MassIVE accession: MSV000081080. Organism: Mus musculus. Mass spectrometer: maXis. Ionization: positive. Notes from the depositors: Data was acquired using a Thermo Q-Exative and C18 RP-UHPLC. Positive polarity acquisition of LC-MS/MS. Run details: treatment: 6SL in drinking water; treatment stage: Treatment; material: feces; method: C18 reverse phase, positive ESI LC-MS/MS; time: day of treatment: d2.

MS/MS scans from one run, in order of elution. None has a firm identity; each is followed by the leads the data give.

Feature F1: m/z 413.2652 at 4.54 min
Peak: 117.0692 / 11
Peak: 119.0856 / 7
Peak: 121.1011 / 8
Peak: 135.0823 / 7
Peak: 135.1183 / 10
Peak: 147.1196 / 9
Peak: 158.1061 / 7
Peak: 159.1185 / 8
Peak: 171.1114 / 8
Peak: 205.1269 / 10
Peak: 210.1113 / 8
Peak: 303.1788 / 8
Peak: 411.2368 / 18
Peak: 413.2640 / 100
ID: Ion formula probably C24H38NaO4+.

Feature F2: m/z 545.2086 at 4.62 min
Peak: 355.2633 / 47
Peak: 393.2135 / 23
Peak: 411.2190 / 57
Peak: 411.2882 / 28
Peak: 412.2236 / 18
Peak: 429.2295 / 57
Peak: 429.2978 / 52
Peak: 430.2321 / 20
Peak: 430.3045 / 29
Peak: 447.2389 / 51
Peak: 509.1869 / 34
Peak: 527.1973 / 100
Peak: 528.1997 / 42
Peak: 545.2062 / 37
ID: Neutral losses: H2O to 527.1973, 2 H2O to 509.1869. Formula candidates: C23H37N4O7S2+ 0.08. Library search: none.

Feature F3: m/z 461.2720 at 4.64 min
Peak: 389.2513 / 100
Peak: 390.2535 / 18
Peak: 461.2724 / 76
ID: C21H42NaO9+; most likely C21H42O9 as [M+Na]+. No structure assigned. Estimated probability 0.78.
Ranked candidates for C21H42O9 [M+Na]+: CC(O)COC(C)COC(C)COC(C)COC(C)COC(C)COCCC(=O)O 0.24 | CC(O)COC(C)COC(C)COC(C)COC(C)COC(C)COC(C)C(=O)O (in silico) 0.11 | none of these 0.65

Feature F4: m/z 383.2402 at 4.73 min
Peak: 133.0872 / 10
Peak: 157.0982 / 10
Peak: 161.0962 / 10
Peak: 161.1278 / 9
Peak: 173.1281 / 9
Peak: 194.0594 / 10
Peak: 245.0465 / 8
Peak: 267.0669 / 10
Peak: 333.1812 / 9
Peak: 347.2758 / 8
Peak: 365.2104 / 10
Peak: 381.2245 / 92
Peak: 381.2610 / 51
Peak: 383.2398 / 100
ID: Ion formula probably C17H31N6O4+. The call may need more than this one scan.

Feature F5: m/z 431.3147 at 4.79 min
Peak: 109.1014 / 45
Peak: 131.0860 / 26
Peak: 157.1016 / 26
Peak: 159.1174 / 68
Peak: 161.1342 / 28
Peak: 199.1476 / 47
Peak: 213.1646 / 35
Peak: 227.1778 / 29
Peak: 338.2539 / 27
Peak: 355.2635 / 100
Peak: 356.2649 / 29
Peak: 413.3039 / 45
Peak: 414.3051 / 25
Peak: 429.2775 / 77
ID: [M+H-2H2O]+ of C27H46O6; best candidate, uncertain: CC(CCC(=O)OCCCO)C1CCC2C3C(O)C(O)C4CC(O)CCC4(C)C3CCC12C. Likely class: Steroids and steroid derivatives. Estimated probability 0.55.
Ranked candidates for C27H46O6 [M+H-2H2O]+: CC(CCC(=O)OCCCO)C1CCC2C3C(O)C(O)C4CC(O)CCC4(C)C3CCC12C 0.55 | CC(CCC(=O)OCCCO)C1CCC2C3C(O)CC4CC(O)CCC4(C)C3CC(O)C12C 0.09 | CC(CCC(=O)OCC(O)CO)C1CCC2C3C(O)CC4CC(O)CCC4(C)C3CCC12C (in silico) 0.05 | none of these 0.31
Fragment ions: 413.3039 C27H41O3+ | 355.2635 C24H35O2+ | 227.1778 C17H23+ | 213.1646 C16H21+ | 199.1476 C15H19+ | 159.1174 C12H15+ | 157.1016 C12H13+ | 131.0860 C10H11+ | 109.1014 C8H13+

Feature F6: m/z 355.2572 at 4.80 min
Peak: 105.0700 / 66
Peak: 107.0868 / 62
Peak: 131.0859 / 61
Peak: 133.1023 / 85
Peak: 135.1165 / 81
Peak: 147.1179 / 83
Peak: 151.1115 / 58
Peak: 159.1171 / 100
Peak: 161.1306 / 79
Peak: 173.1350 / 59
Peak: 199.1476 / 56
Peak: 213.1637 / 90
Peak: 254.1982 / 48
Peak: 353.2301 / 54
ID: By mass alone: 135.1165 C10H15+, 131.0859 C10H11+, 105.0700 C8H9+. No confident formula. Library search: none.

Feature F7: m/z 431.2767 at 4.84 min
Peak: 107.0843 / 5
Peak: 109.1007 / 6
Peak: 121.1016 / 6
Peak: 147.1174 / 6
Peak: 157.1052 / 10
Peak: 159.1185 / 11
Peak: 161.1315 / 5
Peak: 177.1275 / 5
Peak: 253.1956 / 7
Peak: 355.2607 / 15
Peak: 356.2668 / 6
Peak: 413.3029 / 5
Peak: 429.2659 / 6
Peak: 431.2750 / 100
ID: Ion formula probably C24H40NaO5+.

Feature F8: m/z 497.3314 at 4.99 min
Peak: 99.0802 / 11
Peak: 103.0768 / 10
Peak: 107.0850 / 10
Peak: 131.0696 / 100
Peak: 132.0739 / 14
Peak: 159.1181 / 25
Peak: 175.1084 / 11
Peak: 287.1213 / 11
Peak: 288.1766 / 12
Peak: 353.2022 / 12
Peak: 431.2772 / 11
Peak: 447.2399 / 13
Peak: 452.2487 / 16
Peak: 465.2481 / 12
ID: Ion formula probably C24H49O10+. Another ion of the same compound would help confirm this.

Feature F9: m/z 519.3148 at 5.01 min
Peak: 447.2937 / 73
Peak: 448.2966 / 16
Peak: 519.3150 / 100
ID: C24H48NaO10+; most likely C24H48O10 as [M+Na]+. No structure assigned. Likely class: Carboxylic acids and derivatives. Estimated probability 0.85.
Ranked candidates for C24H48O10 [M+Na]+: CC(O)COC(C)COC(C)COC(C)COC(C)COC(C)COC(C)COCCC(=O)O 0.22 | CC(O)COC(C)COC(C)COC(C)COC(C)COC(C)COC(C)COC(C)C(=O)O (in silico) 0.04 | CCCCCCCOCCOCCOCCOCCOCCOCCOCCOCCC(=O)O 0.03 | CC(CO)OCC(C)OCC(C)OCC(C)OCC(C)OCC(C)OCC(C)OCCC(=O)O (in silico) 0.03 | none of these 0.68

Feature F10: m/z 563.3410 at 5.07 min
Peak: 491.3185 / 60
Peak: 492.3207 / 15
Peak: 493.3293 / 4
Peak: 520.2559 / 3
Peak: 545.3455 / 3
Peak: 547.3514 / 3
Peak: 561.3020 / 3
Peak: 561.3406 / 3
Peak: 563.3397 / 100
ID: Ion formula probably C27H48N4NaO7+. Estimated probability 0.54.
Fragment ions: 563.3397 C27H48N4NaO7+ (precursor) | 493.3293 C27H45N2O6+

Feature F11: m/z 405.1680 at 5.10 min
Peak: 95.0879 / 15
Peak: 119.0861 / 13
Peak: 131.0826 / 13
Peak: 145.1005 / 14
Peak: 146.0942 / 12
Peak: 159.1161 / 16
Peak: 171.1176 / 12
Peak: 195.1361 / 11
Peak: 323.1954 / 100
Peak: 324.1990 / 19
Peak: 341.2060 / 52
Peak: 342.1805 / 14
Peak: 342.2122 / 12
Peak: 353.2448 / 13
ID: By mass alone: 171.1176 C13H15+, 159.1161 C12H15+, 145.1005 C11H13+, 119.0861 C9H11+. No confident formula. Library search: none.

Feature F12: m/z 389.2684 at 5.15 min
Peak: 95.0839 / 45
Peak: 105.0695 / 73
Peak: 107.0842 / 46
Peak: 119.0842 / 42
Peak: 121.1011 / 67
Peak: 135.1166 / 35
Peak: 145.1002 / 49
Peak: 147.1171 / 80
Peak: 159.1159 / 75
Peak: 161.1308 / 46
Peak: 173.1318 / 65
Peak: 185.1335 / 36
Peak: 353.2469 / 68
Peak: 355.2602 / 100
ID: Composition C24H37O4+; not identified further. Likely class: Steroids and steroid derivatives. Estimated probability 0.99.
Fragment ions: 353.2469 C24H33O2+ | 185.1335 C14H17+ | 173.1318 C13H17+ | 159.1159 C12H15+ | 147.1171 C11H15+ | 145.1002 C11H13+ | 135.1166 C10H15+ | 121.1011 C9H13+ | 119.0842 C9H11+ | 107.0842 C8H11+ | 105.0695 C8H9+

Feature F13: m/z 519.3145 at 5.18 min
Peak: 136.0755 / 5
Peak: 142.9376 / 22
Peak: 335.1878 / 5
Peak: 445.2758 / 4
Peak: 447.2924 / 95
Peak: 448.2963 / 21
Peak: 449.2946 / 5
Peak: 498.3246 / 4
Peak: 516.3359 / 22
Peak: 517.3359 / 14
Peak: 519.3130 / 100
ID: C24H48NaO10+; most likely C24H48O10 as [M+Na]+. No structure assigned. This scan alone may not settle the call. Estimated probability 0.74.
Ranked candidates for C24H48O10 [M+Na]+: CC(O)COC(C)COC(C)COC(C)COC(C)COC(C)COC(C)COCCC(=O)O 0.16 | CC(O)COC(C)COC(C)COC(C)COC(C)COC(C)COC(C)COC(C)C(=O)O (in silico) 0.03 | none of these 0.81

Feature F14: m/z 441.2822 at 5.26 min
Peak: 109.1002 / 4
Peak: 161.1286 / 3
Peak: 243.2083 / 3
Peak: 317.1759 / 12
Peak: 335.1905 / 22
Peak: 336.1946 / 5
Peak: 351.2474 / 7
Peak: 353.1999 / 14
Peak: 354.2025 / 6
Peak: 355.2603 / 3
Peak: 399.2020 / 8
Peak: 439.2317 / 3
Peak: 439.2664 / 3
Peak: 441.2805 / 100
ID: No confident formula. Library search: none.

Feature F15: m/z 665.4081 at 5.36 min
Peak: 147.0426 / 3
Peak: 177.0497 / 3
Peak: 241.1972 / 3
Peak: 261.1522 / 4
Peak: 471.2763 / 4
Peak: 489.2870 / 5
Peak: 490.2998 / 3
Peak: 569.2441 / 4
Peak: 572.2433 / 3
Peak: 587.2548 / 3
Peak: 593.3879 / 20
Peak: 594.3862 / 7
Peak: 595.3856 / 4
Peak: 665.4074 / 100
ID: No confident formula. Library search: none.

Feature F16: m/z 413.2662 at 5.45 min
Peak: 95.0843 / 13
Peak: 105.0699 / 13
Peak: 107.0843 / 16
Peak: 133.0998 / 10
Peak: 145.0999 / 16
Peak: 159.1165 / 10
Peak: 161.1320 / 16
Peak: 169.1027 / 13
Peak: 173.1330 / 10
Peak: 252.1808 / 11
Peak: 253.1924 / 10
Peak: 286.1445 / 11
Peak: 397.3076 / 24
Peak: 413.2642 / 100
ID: Composition C24H38NaO4+; not identified further. Likely class: Steroids and steroid derivatives. This scan alone may not settle the call. Estimated probability 0.96.
Fragment ions: 413.2642 C24H38NaO4+ (precursor) | 173.1330 C13H17+ | 161.1320 C12H17+ | 159.1165 C12H15+ | 145.0999 C11H13+ | 133.0998 C10H13+ | 107.0843 C8H11+ | 105.0699 C8H9+ | 95.0843 C7H11+

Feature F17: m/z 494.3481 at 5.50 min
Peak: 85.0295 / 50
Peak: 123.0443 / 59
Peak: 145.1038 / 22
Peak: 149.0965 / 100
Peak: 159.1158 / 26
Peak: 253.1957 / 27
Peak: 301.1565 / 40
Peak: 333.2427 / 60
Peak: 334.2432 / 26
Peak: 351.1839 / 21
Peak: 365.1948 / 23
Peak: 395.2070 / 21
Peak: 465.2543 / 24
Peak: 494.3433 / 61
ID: Ion formula probably C28H48NO6+. This scan alone may not settle the call.

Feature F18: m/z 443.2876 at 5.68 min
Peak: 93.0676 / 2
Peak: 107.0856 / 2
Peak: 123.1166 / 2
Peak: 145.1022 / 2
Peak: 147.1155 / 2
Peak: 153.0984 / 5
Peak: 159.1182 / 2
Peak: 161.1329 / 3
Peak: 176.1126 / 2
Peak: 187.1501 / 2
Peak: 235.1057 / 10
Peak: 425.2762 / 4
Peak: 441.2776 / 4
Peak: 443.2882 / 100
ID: Ion formula probably C24H40N2NaO4+. This scan alone may not settle the call. Estimated probability 0.76.
Fragment ions: 443.2882 C24H40N2NaO4+ (precursor) | 425.2762 C24H38N2NaO3+ | 161.1329 C12H17+ | 153.0984 C6H14N2NaO+ | 147.1155 C11H15+ | 123.1166 C9H15+ | 107.0856 C8H11+

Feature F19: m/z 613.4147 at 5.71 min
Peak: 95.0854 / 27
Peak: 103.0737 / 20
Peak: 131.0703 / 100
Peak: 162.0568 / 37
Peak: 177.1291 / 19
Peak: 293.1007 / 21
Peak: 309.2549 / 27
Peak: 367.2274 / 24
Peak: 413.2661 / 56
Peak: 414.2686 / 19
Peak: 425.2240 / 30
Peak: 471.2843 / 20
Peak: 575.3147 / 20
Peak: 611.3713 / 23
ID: By mass alone: 95.0854 C7H11+. No confident formula. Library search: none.

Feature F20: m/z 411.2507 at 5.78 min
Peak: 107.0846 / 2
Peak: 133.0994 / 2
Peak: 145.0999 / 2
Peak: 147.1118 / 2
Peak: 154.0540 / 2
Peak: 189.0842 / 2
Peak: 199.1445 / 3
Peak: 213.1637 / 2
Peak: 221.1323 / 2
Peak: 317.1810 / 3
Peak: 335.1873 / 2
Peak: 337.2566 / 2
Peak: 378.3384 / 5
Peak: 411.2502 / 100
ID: Ion formula probably C24H36NaO4+.

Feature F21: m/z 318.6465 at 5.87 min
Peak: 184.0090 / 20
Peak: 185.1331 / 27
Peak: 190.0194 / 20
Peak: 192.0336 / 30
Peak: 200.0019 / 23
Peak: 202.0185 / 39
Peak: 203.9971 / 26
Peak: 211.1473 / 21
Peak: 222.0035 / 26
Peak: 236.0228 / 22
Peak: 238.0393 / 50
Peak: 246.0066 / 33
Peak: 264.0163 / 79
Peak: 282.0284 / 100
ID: No confident formula. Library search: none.

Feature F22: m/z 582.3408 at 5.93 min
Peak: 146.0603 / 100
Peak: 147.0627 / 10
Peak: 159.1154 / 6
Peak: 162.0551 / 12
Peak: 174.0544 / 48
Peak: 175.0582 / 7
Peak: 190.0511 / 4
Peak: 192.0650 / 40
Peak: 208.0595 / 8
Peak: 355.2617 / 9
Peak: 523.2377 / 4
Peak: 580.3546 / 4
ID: Ion formula probably C34H48NO7+. This scan alone may not settle the call. Estimated probability 0.71.
Fragment ions: 355.2617 C24H35O2+ | 208.0595 C10H10NO4+ | 192.0650 C10H10NO3+ | 174.0544 C10H8NO2+ | 162.0551 C9H8NO2+ | 159.1154 C12H15+ | 146.0603 C9H8NO+

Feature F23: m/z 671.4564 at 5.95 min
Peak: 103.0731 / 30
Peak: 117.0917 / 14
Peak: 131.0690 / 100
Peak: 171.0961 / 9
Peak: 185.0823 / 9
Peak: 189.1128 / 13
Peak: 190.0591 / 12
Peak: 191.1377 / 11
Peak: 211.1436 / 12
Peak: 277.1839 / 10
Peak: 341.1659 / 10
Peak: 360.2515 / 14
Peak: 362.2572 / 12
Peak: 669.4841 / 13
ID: Ion formula probably C33H67O13+. This scan alone may not settle the call. Estimated probability 0.77.
Ranked candidates for C33H66O13 [M+H]+: CC(O)COC(C)COC(C)COC(C)COC(C)COC(C)COC(C)COC(C)COC(C)COC(C)COCCC(=O)O 0.29 | none of these 0.71
Fragment ions: 362.2572 C26H34O+• | 189.1128 C9H17O4+ | 131.0690 C6H11O3+ | 117.0917 C6H13O2+

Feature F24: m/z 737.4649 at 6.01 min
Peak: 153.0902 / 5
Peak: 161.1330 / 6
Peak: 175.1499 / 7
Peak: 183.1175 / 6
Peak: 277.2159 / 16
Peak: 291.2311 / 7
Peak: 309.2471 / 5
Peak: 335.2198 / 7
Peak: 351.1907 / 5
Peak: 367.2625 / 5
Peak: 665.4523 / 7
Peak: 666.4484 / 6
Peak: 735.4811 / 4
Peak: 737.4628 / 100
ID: By mass alone: 161.1330 C12H17+. No confident formula. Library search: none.

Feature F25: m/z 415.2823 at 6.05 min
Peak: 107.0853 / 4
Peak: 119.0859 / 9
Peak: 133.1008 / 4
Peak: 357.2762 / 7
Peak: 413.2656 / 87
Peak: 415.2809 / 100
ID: Composition C24H40NaO4+; not identified further.

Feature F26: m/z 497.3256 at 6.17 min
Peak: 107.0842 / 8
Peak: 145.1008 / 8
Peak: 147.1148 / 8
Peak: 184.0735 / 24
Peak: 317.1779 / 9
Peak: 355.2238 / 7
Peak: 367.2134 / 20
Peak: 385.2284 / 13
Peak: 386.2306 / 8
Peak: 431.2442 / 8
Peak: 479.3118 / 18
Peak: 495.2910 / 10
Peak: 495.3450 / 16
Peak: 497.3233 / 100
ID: Neutral losses: H2O to 479.3118. By mass alone: 145.1008 C11H13+. No confident formula. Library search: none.

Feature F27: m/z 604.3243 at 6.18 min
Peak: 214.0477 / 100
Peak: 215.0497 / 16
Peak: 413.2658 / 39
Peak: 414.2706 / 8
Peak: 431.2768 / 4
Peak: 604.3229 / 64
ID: Ion formula probably C34H47NNaO7+. Estimated probability 0.64.
Ranked candidates for C34H47NO7 [M+Na]+: CC(CCC(=O)O)C1CCC2C3C(O)CC4CC(OC(=O)CC5C(=O)Nc6ccccc65)CCC4(C)C3CC(O)C12C (in silico) 0.23 | none of these 0.77
Fragment ions: 604.3229 C34H47NNaO7+ (precursor) | 214.0477 C10H9NNaO3+

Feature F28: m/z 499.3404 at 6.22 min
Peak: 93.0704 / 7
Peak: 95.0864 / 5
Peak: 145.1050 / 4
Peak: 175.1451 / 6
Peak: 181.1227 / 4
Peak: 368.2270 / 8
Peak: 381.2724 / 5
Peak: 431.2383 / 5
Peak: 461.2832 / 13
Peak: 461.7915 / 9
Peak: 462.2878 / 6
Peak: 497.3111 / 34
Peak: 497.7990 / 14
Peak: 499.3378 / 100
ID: By mass alone: 95.0864 C7H11+, 93.0704 C7H9+. No confident formula. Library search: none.

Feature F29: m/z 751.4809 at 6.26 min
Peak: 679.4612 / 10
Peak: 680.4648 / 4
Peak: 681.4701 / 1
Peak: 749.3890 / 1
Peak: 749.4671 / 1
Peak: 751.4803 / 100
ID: Ion formula probably C36H72NaO14+. Another ion of the same compound would help confirm this. Estimated probability 0.74.
